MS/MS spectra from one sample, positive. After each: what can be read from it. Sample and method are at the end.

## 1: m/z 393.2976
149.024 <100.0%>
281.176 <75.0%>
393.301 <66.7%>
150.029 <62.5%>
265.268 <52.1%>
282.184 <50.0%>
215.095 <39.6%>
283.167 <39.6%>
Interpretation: The ion is C22H42NaO4+. This scan alone may not settle the call. It comes off at 49.4 min.

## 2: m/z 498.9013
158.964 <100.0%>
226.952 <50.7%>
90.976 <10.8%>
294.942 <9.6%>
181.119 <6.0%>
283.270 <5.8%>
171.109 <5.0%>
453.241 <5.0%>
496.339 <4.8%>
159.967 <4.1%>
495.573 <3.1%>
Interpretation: Reads as inorganic or metal-containing ion. Estimated probability 0.80. It comes off at 49.5 min.

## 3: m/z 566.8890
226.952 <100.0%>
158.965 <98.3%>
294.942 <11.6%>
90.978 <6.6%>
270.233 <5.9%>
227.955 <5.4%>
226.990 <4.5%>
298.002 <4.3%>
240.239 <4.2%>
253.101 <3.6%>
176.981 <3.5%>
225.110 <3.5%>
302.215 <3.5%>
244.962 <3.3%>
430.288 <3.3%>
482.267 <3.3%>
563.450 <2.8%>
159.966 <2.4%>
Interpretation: Reads as inorganic or metal-containing ion. Estimated probability 0.80. It comes off at 49.4 min.

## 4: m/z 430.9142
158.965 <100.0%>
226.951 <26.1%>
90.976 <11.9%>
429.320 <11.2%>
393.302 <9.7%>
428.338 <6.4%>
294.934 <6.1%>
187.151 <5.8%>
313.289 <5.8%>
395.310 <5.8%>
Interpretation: Reads as inorganic or metal-containing ion. Estimated probability 0.80. It comes off at 49.5 min.

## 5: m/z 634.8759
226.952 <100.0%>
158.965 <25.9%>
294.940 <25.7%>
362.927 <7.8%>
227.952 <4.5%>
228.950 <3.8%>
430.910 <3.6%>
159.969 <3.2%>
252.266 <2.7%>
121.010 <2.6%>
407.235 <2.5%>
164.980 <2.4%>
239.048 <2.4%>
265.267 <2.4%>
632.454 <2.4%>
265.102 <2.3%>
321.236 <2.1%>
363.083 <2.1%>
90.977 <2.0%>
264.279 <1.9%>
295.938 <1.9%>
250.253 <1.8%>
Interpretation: Reads as inorganic or metal-containing ion. Estimated probability 0.80. It comes off at 49.5 min.

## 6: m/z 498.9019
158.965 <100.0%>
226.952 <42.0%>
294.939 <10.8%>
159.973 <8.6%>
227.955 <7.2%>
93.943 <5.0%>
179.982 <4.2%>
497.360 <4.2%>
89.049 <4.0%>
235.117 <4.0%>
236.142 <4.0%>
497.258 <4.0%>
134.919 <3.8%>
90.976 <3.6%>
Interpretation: Reads as inorganic or metal-containing ion. Estimated probability 0.80. It comes off at 49.5 min.

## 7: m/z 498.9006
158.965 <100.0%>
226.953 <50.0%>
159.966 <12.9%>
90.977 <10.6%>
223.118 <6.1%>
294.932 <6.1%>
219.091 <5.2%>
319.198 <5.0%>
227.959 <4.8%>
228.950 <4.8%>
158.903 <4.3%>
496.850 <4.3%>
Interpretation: Reads as inorganic or metal-containing ion. Estimated probability 0.80. It comes off at 49.4 min.

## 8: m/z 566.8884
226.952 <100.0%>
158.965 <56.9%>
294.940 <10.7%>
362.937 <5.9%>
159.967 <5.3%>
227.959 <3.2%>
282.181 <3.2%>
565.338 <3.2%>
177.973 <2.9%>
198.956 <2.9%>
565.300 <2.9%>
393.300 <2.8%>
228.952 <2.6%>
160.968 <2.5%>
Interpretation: Reads as inorganic or metal-containing ion. Estimated probability 0.80. It comes off at 49.5 min.

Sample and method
Sample origin: Pseudomonas aeruginosa
MS platform: maXis
Preparation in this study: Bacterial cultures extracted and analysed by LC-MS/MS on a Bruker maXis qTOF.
Sample: genotype: phzF2 transposon insertion mutant; strain: PAO1 phzF2 transposon mutant
Data set: Paeruginosa PAO1 - PhzF2 metabolomics
